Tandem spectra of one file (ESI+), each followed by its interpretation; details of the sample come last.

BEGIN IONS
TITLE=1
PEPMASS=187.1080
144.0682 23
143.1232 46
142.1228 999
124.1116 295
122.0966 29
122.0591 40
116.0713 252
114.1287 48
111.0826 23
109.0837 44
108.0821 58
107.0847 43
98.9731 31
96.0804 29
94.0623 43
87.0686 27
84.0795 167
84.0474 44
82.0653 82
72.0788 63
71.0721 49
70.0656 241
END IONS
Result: Ion C8H15N2O3+, likely [M+H]+ of C8H14N2O3; structure open. Much of the strong signal is not assigned to this ion. It comes off at 0.4 min.

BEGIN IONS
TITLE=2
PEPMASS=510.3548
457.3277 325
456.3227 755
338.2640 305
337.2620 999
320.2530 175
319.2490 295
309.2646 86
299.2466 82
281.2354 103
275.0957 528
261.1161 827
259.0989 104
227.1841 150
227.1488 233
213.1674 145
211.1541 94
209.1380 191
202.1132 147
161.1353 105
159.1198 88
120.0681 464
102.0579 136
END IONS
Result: Precursor loses 3 H2O to 456.3227. It comes off at 4.7 min.

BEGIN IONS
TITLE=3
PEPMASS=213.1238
213.1223 97 C10H17N2O3+ (precursor)
149.0611 55 C9H9O2+ (loss of CH8N2O)
124.9570 23
116.0701 293 C5H10NO2+ (loss of C5H7NO)
106.0363 25
105.0334 179 C7H5O+
98.0596 27
95.0490 31
71.0689 47
70.0653 999 C4H8N+
END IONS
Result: [M+H]+ of C10H16N2O3; probably Pro-Pro, O=C(O)C1CCCN1C(=O)C1CCCN1 or a near isomer. Estimated probability 0.72. It comes off at 0.3 min.
Chance of each structure for C10H16N2O3 [M+H]+: Pro-Pro, O=C(O)C1CCCN1C(=O)C1CCCN1 (72%); something else (28%)

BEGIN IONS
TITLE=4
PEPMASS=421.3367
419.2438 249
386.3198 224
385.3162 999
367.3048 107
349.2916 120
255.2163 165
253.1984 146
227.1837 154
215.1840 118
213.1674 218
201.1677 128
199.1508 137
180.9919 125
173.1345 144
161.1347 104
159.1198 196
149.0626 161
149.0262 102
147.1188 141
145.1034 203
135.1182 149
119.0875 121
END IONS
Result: Tentative composition C26H45O4+. Another ion of the same compound would help confirm this. Much of the strong signal is not assigned to this ion. It comes off at 5.1 min.

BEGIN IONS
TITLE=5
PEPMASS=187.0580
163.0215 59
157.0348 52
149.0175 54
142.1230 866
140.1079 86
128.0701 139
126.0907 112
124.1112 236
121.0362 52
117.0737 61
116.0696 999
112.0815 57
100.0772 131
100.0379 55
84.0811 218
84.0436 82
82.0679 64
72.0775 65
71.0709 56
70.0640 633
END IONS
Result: Unknown. It comes off at 0.3 min.

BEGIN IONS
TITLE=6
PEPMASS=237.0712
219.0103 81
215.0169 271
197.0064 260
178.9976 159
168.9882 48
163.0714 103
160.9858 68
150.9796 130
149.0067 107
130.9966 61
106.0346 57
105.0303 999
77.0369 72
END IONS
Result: Tentative formulas, best first: C7H13N2O7+, score 0.10. Precursor loses C2H2O3 to 163.0714, C5H8O4 to 105.0303. It comes off at 6.7 min.

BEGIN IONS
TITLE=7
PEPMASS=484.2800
409.0597 37
408.0694 28
407.0597 42
314.1707 108 C14H24N3O5+
285.0651 56
272.1653 44 C17H22NO2+
267.0558 41
215.0256 44
214.1276 127
213.1260 999 C15H17O+
199.1100 51
197.0166 45
181.1011 44 C14H13+
172.1149 27
171.1132 260 C8H15N2O2+
156.1378 30
149.0594 41 C9H9O2+
143.1193 225 C7H15N2O+
140.0671 28
137.0656 33
116.0722 86 C5H10NO2+
70.0659 27
END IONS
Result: Ion C22H38N5O7+, likely [M+H]+ of C22H37N5O7; structure open. This scan alone may not settle the call. Estimated probability 0.78. It comes off at 2.2 min.
Chance of each structure for C22H37N5O7 [M+H]+: CC(N)C(=O)NC(C(=O)NC(C(=O)N1CCCC1C(=O)N1CCCC1C(=O)O)C(C)O)C(C)C (in silico) (12%); something else (88%)

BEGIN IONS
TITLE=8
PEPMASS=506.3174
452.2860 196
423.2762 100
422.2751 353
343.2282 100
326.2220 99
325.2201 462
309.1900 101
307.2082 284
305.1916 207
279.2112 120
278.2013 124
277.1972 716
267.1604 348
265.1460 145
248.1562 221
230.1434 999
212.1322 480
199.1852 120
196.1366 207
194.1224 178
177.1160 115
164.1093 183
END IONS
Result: Precursor loses 3 H2O to 452.2860. It comes off at 3.1 min.

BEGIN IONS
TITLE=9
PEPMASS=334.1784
177.0300 31
150.0660 110
149.0624 999 C6H13O2S+
140.0161 46 C6H6NOS+
106.0382 24
105.0353 239
END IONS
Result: Tentative composition C14H28N3O4S+. This spectrum alone may not be enough to confirm it. Estimated probability 0.62. It comes off at 5.0 min.

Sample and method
Organism: Homo sapiens
Mass spectrometer: maXis
Preparation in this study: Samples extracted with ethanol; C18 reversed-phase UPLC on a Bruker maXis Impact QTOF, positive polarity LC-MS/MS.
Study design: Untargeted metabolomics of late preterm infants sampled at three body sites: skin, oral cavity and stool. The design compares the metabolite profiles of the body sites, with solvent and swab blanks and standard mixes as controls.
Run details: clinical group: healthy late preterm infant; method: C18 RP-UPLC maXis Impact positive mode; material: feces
